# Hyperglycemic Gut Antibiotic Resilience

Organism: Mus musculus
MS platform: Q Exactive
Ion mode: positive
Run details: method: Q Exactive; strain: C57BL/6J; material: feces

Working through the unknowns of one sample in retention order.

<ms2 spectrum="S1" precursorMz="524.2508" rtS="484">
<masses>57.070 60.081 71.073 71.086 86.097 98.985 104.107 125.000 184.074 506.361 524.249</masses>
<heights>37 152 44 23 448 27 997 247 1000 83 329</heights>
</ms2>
Fragments with one fitting formula: 104.107 C5H14NO+, 86.097 C5H12N+, 60.081 C3H10N+.

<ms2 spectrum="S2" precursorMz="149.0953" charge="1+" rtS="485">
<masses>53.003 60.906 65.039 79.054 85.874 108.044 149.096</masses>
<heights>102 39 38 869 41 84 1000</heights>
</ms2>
Ion C10H13O+, likely [M+H]+ of C10H12O; structure open. (p = 0.82).
Structure candidates for C10H12O [M+H]+, most likely first: Cuminaldehyde, CC(C)c1ccc(C=O)cc1 0.23; 2-(2-methylcyclopenta-1,4-dien-1-yl)but-2-enal, CC=C(C=O)C1=C(C)CC=C1 0.03; not listed 0.74
Assigned peaks: 149.096 = precursor; 79.054 = C6H7+ (C4H6O lost); 65.039 = C5H5+ (C5H8O lost); 53.003 = C3HO+ (C7H12 lost)

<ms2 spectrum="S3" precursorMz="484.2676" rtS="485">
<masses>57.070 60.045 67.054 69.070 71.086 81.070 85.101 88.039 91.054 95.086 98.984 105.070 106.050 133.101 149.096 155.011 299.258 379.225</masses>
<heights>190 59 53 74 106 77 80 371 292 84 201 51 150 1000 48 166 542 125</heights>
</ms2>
A weak lead: LPS 15:0, C21H42NO9P, [M+H]+. (p = 0.57).
Assigned peaks: 379.225 = C18H36O6P+; 299.258 = C18H35O3+; 155.011 = C3H8O5P+; 149.096 = C10H13O+; 133.101 = C10H13+; 106.050 = C3H8NO3+; 105.070 = C8H9+; 98.984 = H4O4P+; 95.086 = C7H11+; 91.054 = C7H7+; 88.039 = C3H6NO2+; 85.101 = C6H13+; 81.070 = C6H9+; 71.086 = C5H11+; 69.070 = C5H9+; 67.054 = C5H7+; 60.045 = C2H6NO+; 57.070 = C4H9+

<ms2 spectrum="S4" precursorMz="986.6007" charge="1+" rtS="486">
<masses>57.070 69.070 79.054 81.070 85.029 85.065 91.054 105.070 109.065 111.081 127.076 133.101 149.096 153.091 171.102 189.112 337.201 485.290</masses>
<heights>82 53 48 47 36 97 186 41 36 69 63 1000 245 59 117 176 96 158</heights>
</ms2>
[2M+NH4]+ of C29H40O6, probably CCCc1ccc(C2OC(C(O)CO)C3OC(c4ccc(CCC)cc4)OC(CCC)C3O2)cc1. Likely class: Benzene and substituted derivatives. This ion alone may not settle the call. (p = 0.75).
Assigned peaks: 485.290 = C29H41O6+; 337.201 = C19H29O5+; 189.112 = C9H17O4+; 171.102 = C9H15O3+; 153.091 = C9H13O2+; 149.096 = C10H13O+; 133.101 = C10H13+; 127.076 = C7H11O2+; 111.081 = C7H11O+; 105.070 = C8H9+; 91.054 = C7H7+ benzyl/tropylium; 85.065 = C5H9O+; 81.070 = C6H9+; 79.054 = C6H7+; 69.070 = C5H9+; 57.070 = C4H9+

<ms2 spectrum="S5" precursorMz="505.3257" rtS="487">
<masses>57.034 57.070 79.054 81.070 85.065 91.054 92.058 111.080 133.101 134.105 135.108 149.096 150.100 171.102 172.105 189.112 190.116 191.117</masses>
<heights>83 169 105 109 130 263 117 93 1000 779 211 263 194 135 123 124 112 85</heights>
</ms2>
Fragments with one fitting formula: 171.102 C9H15O3+, 149.096 C10H13O+, 133.101 C10H13+, 111.080 C7H11O+, 91.054 C7H7+, 85.065 C5H9O+, 81.070 C6H9+, 79.054 C6H7+, 57.070 C4H9+, 57.034 C3H5O+.

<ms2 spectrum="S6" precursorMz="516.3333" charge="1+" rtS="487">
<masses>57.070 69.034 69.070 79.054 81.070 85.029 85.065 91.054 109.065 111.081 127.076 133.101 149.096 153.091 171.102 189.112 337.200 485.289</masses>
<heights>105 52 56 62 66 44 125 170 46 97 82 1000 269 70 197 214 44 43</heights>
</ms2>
Ion C30H46NO6+, likely [M+NH4]+ of C30H42O6; structure open. (p = 0.75).
Assigned peaks: 485.289 = C29H41O6+ (CH5N lost); 337.200 = C19H29O5+; 189.112 = C9H17O4+; 171.102 = C9H15O3+; 153.091 = C9H13O2+; 149.096 = C10H13O+; 133.101 = C10H13+; 127.076 = C7H11O2+; 111.081 = C7H11O+; 109.065 = C7H9O+; 91.054 = C7H7+; 85.065 = C5H9O+; 85.029 = C4H5O2+; 81.070 = C6H9+; 79.054 = C6H7+; 69.070 = C5H9+; 69.034 = C4H5O+; 57.070 = C4H9+

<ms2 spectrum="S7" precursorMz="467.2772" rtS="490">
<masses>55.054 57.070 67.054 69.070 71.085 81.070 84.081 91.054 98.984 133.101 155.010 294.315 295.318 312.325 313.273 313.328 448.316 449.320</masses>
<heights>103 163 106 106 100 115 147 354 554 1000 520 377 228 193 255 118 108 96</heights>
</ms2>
Fragments with one fitting formula: 133.101 C10H13+, 91.054 C7H7+, 84.081 C5H10N+, 81.070 C6H9+, 71.085 C5H11+, 69.070 C5H9+, 67.054 C5H7+, 57.070 C4H9+, 55.054 C4H7+.

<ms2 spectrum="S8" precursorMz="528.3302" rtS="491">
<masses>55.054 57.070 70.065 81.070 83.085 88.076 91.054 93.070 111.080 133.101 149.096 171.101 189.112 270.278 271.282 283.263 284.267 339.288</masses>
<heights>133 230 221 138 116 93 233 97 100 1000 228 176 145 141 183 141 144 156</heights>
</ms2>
Best ion formula, uncertain: C31H46NO6+. (p = 0.58).
Assigned peaks: 283.263 = C18H35O2+; 189.112 = C9H17O4+; 171.101 = C9H15O3+; 149.096 = C10H13O+; 133.101 = C10H13+; 111.080 = C7H11O+; 93.070 = C7H9+; 91.054 = C7H7+; 83.085 = C6H11+; 81.070 = C6H9+; 57.070 = C4H9+; 55.054 = C4H7+

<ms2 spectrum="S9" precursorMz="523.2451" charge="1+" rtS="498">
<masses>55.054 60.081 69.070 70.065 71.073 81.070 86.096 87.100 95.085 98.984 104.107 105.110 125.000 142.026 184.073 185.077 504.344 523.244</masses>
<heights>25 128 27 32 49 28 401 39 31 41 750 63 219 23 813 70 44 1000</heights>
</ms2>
Fragments with one fitting formula: 104.107 C5H14NO+, 86.096 C5H12N+, 60.081 C3H10N+.

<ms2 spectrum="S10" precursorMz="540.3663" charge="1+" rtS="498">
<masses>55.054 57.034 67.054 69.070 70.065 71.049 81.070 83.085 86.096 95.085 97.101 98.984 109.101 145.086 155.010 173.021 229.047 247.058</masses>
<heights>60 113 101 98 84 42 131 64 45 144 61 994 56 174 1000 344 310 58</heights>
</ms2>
Fragments with one fitting formula: 109.101 C8H13+, 97.101 C7H13+, 95.085 C7H11+, 83.085 C6H11+, 81.070 C6H9+, 70.065 C4H8N+, 69.070 C5H9+, 67.054 C5H7+, 57.034 C3H5O+, 55.054 C4H7+. Formula candidates: C26H55NO8P+ (97% of fragment height).

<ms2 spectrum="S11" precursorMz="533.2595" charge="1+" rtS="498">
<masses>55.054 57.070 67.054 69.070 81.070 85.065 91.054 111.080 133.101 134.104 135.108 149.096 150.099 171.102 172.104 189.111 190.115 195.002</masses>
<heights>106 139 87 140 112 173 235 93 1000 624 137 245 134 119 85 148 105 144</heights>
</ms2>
Fragments with one fitting formula: 149.096 C10H13O+, 133.101 C10H13+, 91.054 C7H7+, 85.065 C5H9O+, 81.070 C6H9+, 69.070 C5H9+, 67.054 C5H7+, 57.070 C4H9+, 55.054 C4H7+.

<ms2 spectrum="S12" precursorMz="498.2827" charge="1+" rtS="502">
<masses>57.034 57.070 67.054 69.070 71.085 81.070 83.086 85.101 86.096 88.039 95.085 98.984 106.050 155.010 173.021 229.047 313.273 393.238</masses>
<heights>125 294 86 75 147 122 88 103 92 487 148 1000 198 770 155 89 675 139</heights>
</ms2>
A weak lead: LPS 16:0, C22H44NO9P, [M+H]+. (p = 0.60).
Assigned peaks: 313.273 = C19H37O3+; 229.047 = C6H14O7P+; 173.021 = C3H10O6P+; 155.010 = C3H8O5P+; 106.050 = C3H8NO3+; 98.984 = H4O4P+; 95.085 = C7H11+; 88.039 = C3H6NO2+; 86.096 = C5H12N+; 85.101 = C6H13+; 83.086 = C6H11+; 81.070 = C6H9+; 71.085 = C5H11+; 69.070 = C5H9+; 67.054 = C5H7+; 57.070 = C4H9+; 57.034 = C3H5O+

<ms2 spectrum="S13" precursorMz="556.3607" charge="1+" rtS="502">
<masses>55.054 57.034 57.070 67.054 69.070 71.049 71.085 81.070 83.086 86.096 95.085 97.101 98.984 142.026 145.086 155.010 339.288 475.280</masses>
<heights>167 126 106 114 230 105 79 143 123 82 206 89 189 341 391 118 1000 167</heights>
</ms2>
Best ion formula, uncertain: C26H55NO9P+. (p = 0.77).
Assigned peaks: 339.288 = C21H39O3+; 155.010 = C3H8O5P+; 145.086 = C7H13O3+; 98.984 = H4O4P+; 97.101 = C7H13+; 95.085 = C7H11+; 83.086 = C6H11+; 81.070 = C6H9+; 71.085 = C5H11+; 71.049 = C4H7O+; 69.070 = C5H9+; 67.054 = C5H7+; 57.070 = C4H9+; 57.034 = C3H5O+; 55.054 = C4H7+

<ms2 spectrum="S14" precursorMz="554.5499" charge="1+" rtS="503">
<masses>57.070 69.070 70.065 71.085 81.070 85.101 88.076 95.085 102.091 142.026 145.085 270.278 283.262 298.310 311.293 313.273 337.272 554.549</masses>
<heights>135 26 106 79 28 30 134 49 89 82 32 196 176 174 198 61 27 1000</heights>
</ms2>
Composition C35H72NO3+; not identified further. (p = 0.99).
Assigned peaks: 554.549 = precursor; 313.273 = C19H37O3+; 298.310 = C19H40NO+; 283.262 = C18H35O2+; 270.278 = C17H36NO+; 145.085 = C7H13O3+; 95.085 = C7H11+; 85.101 = C6H13+; 81.070 = C6H9+; 71.085 = C5H11+; 69.070 = C5H9+; 57.070 = C4H9+

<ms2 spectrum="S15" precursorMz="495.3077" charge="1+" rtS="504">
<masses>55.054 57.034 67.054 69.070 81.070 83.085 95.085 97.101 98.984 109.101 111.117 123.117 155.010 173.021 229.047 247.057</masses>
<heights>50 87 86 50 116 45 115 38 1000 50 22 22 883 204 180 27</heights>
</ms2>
Ion C24H48O8P+, likely [M+H]+ of C24H47O8P; structure open. Likely class: Glycerophospholipids. (p = 0.99).
Assigned peaks: 229.047 = C6H14O7P+; 173.021 = C3H10O6P+; 155.010 = C3H8O5P+; 109.101 = C8H13+; 98.984 = H4O4P+; 95.085 = C7H11+; 83.085 = C6H11+; 81.070 = C6H9+; 69.070 = C5H9+; 67.054 = C5H7+; 57.034 = C3H5O+; 55.054 = C4H7+

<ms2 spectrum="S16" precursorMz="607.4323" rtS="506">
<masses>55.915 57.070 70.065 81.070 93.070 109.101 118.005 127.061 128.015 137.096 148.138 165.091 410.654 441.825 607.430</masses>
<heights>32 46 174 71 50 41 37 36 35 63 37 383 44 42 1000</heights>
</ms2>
Fragments with one fitting formula: 109.101 C8H13+, 93.070 C7H9+, 81.070 C6H9+, 70.065 C4H8N+, 57.070 C4H9+.

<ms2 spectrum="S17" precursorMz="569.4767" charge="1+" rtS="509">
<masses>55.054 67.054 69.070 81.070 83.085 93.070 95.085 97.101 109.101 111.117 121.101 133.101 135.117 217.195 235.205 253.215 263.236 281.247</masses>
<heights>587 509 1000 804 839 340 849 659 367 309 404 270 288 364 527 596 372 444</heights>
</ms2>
Best ion formula, uncertain: C34H65O6+. (p = 0.85).
Assigned peaks: 281.247 = C18H33O2+; 217.195 = C16H25+; 135.117 = C10H15+; 133.101 = C10H13+; 121.101 = C9H13+; 111.117 = C8H15+; 109.101 = C8H13+; 97.101 = C7H13+; 95.085 = C7H11+; 93.070 = C7H9+; 83.085 = C6H11+; 81.070 = C6H9+; 69.070 = C5H9+; 67.054 = C5H7+; 55.054 = C4H7+

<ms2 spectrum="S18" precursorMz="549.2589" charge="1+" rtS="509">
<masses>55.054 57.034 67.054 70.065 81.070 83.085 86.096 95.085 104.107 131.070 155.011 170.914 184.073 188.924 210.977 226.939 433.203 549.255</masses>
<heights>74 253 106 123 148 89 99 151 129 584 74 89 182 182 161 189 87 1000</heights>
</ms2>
Fragments with one fitting formula: 104.107 C5H14NO+, 95.085 C7H11+, 86.096 C5H12N+, 83.085 C6H11+, 81.070 C6H9+, 70.065 C4H8N+, 67.054 C5H7+, 57.034 C3H5O+, 55.054 C4H7+.

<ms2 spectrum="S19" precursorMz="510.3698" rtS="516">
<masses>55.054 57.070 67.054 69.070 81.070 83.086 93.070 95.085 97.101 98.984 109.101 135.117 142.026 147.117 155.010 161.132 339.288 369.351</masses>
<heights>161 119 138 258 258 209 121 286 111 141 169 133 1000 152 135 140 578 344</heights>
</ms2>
[M+H]+ of C29H52NO4P; probably CC(C)CCCC(C)C1CCC2C3CC=C4CC(OP(=O)(O)OCCN)CCC4(C)C3CCC12C or a near isomer. Likely class: Steroids and steroid derivatives. (p = 0.76).
Structure candidates for C29H52NO4P [M+H]+, most likely first: CC(C)CCCC(C)C1CCC2C3CC=C4CC(OP(=O)(O)OCCN)CCC4(C)C3CCC12C 0.35; not listed 0.65
Assigned peaks: 369.351 = C27H45+; 161.132 = C12H17+; 147.117 = C11H15+; 142.026 = C2H9NO4P+; 135.117 = C10H15+; 109.101 = C8H13+; 98.984 = H4O4P+; 97.101 = C7H13+; 95.085 = C7H11+; 93.070 = C7H9+; 83.086 = C6H11+; 81.070 = C6H9+; 69.070 = C5H9+; 67.054 = C5H7+; 57.070 = C4H9+; 55.054 = C4H7+

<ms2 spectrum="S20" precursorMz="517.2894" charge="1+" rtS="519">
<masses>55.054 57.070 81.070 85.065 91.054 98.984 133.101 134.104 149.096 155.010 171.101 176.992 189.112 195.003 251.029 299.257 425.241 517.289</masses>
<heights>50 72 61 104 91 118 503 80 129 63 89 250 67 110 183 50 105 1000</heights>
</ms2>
A weak lead: LPG O-18:2, C24H47O8P, [M+Na]+. A better scan would help confirm this. (p = 0.59).
Assigned peaks: 517.289 = precursor; 251.029 = C6H13NaO7P+; 195.003 = C3H9NaO6P+; 189.112 = C9H17O4+; 171.101 = C9H15O3+; 149.096 = C10H13O+; 133.101 = C10H13+; 91.054 = C7H7+; 85.065 = C5H9O+; 81.070 = C6H9+; 57.070 = C4H9+; 55.054 = C4H7+

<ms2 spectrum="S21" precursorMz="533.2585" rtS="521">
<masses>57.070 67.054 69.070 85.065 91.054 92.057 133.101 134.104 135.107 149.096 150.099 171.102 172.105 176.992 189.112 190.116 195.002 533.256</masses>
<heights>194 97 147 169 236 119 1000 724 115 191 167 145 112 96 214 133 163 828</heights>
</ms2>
Fragments with one fitting formula: 171.102 C9H15O3+, 133.101 C10H13+, 91.054 C7H7+, 69.070 C5H9+, 67.054 C5H7+, 57.070 C4H9+.

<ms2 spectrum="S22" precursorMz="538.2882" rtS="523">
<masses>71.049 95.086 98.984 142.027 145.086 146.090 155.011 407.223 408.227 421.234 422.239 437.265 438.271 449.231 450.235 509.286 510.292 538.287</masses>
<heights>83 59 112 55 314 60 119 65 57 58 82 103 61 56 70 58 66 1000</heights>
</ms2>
Best ion formula, uncertain: C24H44NO12+. This spectrum alone may not be enough to confirm it. (p = 0.57).
Assigned peaks: 538.287 = precursor; 510.292 = C23H44NO11+ (CO lost); 450.235 = C20H36NO10+ (C4H8O2 lost); 438.271 = C20H40NO9+; 422.239 = C19H36NO9+; 145.086 = C7H13O3+; 142.027 = C6H6O4+•; 95.086 = C7H11+; 71.049 = C4H7O+

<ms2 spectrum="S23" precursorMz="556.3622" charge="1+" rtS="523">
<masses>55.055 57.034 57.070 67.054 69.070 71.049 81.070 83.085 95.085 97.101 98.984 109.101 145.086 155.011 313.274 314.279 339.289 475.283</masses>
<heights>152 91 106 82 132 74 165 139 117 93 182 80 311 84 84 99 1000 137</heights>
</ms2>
Likely the lipid LPG 20:1 (C26H51O9P, [M+NH4]+). (p = 0.76).
Assigned peaks: 475.283 = C24H44O7P+ (C2H11NO2 lost); 339.289 = C21H39O3+; 313.274 = C19H37O3+; 155.011 = C3H8O5P+; 145.086 = C7H13O3+; 109.101 = C8H13+; 98.984 = H4O4P+; 97.101 = C7H13+; 95.085 = C7H11+; 83.085 = C6H11+; 81.070 = C6H9+; 71.049 = C4H7O+; 69.070 = C5H9+; 67.054 = C5H7+; 57.070 = C4H9+; 57.034 = C3H5O+; 55.055 = C4H7+

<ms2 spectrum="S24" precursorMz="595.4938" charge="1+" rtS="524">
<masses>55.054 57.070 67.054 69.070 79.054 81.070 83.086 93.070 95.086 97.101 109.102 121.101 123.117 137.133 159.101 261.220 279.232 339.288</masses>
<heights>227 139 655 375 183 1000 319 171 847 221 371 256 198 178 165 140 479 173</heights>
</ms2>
Best ion formula, uncertain: C36H67O6+.
Assigned peaks: 279.232 = C18H31O2+; 159.101 = C8H15O3+; 137.133 = C10H17+; 123.117 = C9H15+; 121.101 = C9H13+; 109.102 = C8H13+; 97.101 = C7H13+; 95.086 = C7H11+; 93.070 = C7H9+; 83.086 = C6H11+; 81.070 = C6H9+; 79.054 = C6H7+; 69.070 = C5H9+; 67.054 = C5H7+; 57.070 = C4H9+; 55.054 = C4H7+

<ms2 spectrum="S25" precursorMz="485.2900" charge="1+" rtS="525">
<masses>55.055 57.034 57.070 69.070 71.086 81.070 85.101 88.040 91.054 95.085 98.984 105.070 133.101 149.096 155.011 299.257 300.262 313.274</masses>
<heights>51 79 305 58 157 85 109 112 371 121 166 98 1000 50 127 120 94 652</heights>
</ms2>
A weak lead: LPG 16:0, C22H45O9P, [M+H]+. (p = 0.64).
Assigned peaks: 313.274 = C19H37O3+; 155.011 = C3H8O5P+; 149.096 = C10H13O+; 133.101 = C10H13+; 105.070 = C8H9+; 98.984 = H4O4P+; 95.085 = C7H11+; 91.054 = C7H7+; 85.101 = C6H13+; 81.070 = C6H9+; 71.086 = C5H11+; 69.070 = C5H9+; 57.070 = C4H9+; 57.034 = C3H5O+; 55.055 = C4H7+
